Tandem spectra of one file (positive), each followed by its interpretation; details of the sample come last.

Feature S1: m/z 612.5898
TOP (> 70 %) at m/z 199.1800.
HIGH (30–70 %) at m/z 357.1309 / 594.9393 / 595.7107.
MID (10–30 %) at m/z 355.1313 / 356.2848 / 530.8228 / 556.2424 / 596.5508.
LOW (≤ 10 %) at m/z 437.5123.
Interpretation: Tentative composition C38H78NO4+. Much of the strong signal is not assigned to this ion. It comes off at 68.3 min.

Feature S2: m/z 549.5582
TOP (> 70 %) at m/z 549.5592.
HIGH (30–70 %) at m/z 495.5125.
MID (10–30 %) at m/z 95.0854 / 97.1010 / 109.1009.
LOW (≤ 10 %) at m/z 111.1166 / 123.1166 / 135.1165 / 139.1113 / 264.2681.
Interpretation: Tentative composition C37H73O2+. This scan alone may not settle the call. It comes off at 68.3 min.
Fragment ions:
m/z 95.0854 C7H11+
m/z 97.1010 C7H13+
m/z 109.1009 C8H13+
m/z 111.1166 C8H15+
m/z 123.1166 C9H15+
m/z 135.1165 C10H15+
m/z 139.1113 C9H15O+
m/z 495.5125 C33H67O2+
m/z 549.5592 C37H73O2+ (precursor)

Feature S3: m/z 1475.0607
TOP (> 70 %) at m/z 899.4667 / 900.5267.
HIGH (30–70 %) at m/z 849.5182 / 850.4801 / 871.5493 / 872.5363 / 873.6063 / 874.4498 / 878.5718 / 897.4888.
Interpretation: Tentative composition C81H154NO17P2+. This scan alone may not settle the call. Much of the strong signal is not assigned to this ion. It comes off at 68.3 min.

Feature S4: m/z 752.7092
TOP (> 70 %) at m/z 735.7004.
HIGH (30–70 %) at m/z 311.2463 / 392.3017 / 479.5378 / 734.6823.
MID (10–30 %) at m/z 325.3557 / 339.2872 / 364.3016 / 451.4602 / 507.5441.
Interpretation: Tentative composition C47H94NO5+. It comes off at 68.4 min.

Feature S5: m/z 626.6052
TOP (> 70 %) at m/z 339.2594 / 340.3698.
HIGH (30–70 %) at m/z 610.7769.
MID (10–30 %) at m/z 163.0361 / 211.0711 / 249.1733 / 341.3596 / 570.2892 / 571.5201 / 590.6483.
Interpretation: Tentative composition C39H80NO4+. This scan alone may not settle the call. It comes off at 68.4 min.

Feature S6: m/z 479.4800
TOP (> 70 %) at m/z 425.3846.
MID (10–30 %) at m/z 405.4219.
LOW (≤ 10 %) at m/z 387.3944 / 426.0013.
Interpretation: Tentative composition C32H63O2+. This scan alone may not settle the call. Much of the strong signal is not assigned to this ion. It comes off at 68.4 min.

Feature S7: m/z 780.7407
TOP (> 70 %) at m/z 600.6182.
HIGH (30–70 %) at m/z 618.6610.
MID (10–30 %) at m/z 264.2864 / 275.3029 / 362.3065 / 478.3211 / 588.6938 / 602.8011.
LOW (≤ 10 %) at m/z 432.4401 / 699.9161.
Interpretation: Tentative composition C49H98NO5+. It comes off at 68.5 min.

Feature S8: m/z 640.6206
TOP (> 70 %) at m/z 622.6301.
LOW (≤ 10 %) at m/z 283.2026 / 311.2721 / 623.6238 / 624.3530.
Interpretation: Ion formula C40H82NO4+; adduct and structure open. This scan alone may not settle the call. Much of the strong signal is not assigned to this ion. It comes off at 68.5 min.

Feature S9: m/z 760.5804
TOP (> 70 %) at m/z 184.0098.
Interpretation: Ion formula C42H83NO8P+; adduct and structure open. This scan alone may not settle the call. It comes off at 68.5 min.

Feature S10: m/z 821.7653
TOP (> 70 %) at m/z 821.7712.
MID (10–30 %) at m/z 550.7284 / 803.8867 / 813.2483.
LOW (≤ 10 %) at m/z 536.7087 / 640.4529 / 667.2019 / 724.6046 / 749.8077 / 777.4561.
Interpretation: Tentative composition C51H101N2O5+. This ion alone may not settle the call. It comes off at 68.5 min.

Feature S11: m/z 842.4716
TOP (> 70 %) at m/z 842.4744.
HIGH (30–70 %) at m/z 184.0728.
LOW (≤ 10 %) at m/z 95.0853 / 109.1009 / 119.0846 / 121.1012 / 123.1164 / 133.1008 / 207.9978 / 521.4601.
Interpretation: Fragments with one fitting formula: 133.1008 C10H13+, 123.1164 C9H15+, 121.1012 C9H13+, 119.0846 C9H11+, 109.1009 C8H13+, 95.0853 C7H11+. It comes off at 68.7 min.

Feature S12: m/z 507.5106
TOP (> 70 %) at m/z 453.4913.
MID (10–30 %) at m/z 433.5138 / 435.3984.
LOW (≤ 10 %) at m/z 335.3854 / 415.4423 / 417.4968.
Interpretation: Tentative composition C34H67O2+. This scan alone may not settle the call. Much of the strong signal is not assigned to this ion. It comes off at 68.7 min.

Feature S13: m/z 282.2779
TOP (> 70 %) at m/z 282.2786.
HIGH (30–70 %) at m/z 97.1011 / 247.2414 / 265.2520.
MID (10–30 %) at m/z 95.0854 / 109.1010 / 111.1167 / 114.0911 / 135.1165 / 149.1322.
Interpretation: A weak lead: FA 18:1 amide, C18H35NO, [M+H]+. It comes off at 68.8 min.
Fragment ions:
m/z 95.0854 C7H11+
m/z 97.1011 C7H13+
m/z 109.1010 C8H13+
m/z 111.1167 C8H15+
m/z 114.0911 C6H12NO+
m/z 135.1165 C10H15+
m/z 149.1322 C11H17+
m/z 247.2414 C18H31+
m/z 265.2520 C18H33O+
m/z 282.2786 C18H36NO+ (precursor)

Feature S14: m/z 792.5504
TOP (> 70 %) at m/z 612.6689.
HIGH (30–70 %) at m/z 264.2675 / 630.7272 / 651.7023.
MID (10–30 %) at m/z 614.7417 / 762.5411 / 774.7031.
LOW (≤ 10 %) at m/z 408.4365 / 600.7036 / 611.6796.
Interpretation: Tentative composition C45H79NO8P+. Much of the strong signal is not assigned to this ion. It comes off at 68.9 min.

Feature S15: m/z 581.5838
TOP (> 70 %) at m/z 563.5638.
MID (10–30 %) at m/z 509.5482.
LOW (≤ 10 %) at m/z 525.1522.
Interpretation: Tentative composition C38H77O3+. This scan alone may not settle the call. Much of the strong signal is not assigned to this ion. It comes off at 68.9 min.

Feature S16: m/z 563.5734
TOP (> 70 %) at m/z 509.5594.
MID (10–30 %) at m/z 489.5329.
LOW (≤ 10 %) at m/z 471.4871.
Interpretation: Tentative composition C38H75O2+. This ion alone may not settle the call. Much of the strong signal is not assigned to this ion. It comes off at 68.9 min.

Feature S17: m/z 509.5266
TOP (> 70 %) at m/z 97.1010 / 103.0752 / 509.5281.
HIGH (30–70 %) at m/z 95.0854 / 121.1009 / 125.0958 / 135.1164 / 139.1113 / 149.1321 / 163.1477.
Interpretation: [M+H]+ of C34H68O2; a weak lead is Methyl Tritriacontanoate, CCCCCCCCCCCCCCCCCCCCCCCCCCCCCCCCC(=O)OC or something close to it. Likely class: Fatty Acyls. It comes off at 68.9 min.
Candidates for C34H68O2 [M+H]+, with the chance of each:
Methyl Tritriacontanoate, CCCCCCCCCCCCCCCCCCCCCCCCCCCCCCCCC(=O)OC 14%
decyl tetracosanoate, CCCCCCCCCCCCCCCCCCCCCCCC(=O)OCCCCCCCCCC 8%
octyl hexacosanoate, CCCCCCCCCCCCCCCCCCCCCCCCCC(=O)OCCCCCCCC 6%
not listed 72%
Fragment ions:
m/z 95.0854 C7H11+
m/z 97.1010 C7H13+
m/z 103.0752 C5H11O2+
m/z 121.1009 C9H13+
m/z 125.0958 C8H13O+
m/z 135.1164 C10H15+
m/z 139.1113 C9H15O+
m/z 149.1321 C11H17+
m/z 163.1477 C12H19+
m/z 509.5281 C34H69O2+ (precursor)

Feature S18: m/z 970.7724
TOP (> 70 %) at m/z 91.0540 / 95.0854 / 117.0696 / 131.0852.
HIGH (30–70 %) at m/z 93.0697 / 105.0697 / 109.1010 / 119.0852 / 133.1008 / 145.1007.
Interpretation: Tentative composition C63H102NO6+. It comes off at 69.0 min.

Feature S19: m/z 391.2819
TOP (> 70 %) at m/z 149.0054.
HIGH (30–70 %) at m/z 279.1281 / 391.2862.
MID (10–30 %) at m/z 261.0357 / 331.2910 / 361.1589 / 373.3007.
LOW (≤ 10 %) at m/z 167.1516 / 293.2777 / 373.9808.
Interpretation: Tentative composition C24H39O4+. This scan alone may not settle the call. Much of the strong signal is not assigned to this ion. It comes off at 69.0 min.

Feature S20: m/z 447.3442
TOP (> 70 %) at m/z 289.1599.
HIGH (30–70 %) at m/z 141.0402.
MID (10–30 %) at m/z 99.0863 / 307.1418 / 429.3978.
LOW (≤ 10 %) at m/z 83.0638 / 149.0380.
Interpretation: Tentative composition C28H47O4+. This scan alone may not settle the call. Much of the strong signal is not assigned to this ion. It comes off at 69.0 min.

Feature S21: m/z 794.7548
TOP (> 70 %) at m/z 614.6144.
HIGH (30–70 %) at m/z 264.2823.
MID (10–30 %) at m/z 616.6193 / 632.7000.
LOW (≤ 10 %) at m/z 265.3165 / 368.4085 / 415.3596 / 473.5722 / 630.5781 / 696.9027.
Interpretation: Tentative composition C50H100NO5+. It comes off at 69.0 min.

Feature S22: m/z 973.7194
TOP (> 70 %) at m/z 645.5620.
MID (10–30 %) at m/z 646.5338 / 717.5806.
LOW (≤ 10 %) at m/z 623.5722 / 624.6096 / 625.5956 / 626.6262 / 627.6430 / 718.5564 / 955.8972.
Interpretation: Tentative composition C63H98NaO6+. It comes off at 69.1 min.
Fragment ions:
m/z 645.5620 C45H73O2+
m/z 646.5338 C44H70O3+•

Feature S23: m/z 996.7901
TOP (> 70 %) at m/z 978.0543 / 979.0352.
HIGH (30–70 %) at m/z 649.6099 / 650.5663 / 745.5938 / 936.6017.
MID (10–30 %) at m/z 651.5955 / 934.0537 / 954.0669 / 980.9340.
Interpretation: Tentative composition C65H104NO6+. The selected precursor is its M+2 isotope peak. It comes off at 69.1 min.

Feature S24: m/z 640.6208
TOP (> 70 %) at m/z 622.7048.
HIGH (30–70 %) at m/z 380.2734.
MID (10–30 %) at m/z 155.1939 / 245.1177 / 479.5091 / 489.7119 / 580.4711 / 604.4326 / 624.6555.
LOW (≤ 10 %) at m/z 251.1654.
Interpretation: Tentative composition C40H82NO4+. Much of the strong signal is not assigned to this ion. It comes off at 69.5 min.

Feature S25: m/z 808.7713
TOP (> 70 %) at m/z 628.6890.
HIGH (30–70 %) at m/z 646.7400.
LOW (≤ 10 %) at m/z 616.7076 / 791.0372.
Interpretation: Tentative composition C51H102NO5+. It comes off at 69.5 min.

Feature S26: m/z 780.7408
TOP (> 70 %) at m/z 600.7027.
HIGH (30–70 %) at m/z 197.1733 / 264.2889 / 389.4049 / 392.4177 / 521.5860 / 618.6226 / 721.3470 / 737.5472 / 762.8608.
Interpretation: Tentative composition C49H98NO5+. It comes off at 69.5 min.

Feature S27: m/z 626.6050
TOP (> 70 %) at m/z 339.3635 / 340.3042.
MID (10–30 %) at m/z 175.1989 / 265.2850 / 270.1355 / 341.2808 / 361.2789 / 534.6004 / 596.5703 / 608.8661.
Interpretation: Tentative composition C39H80NO4+. It comes off at 69.5 min.

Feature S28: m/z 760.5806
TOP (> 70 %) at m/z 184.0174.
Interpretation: Ion formula C42H83NO8P+; adduct and structure open. This scan alone may not settle the call. It comes off at 69.6 min.

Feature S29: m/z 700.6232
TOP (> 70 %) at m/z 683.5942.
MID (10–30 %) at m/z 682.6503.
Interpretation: Ranked ion formulas (unconfirmed): C45H82NO4+ (55% of fragment height). It comes off at 69.6 min.

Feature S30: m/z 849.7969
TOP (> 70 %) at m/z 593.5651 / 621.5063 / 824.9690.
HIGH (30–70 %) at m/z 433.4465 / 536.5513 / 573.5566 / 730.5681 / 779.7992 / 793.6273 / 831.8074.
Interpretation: Tentative composition C53H105N2O5+. This scan alone may not settle the call. It comes off at 69.6 min.

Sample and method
Species: Mus musculus
MS platform: LTQ Orbitrap Velos
Treatment: wild-type West Nile virus
Method: LC-MS/MS lipidomics, positive mode, C18 150 mm
Material: brain cortex
Time: 6 days
Extract: MPLEx chloroform/methanol, lipid phase
Strain: C57BL/6J
Study: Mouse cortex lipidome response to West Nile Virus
Keywords: omics, lipidomics, WNV
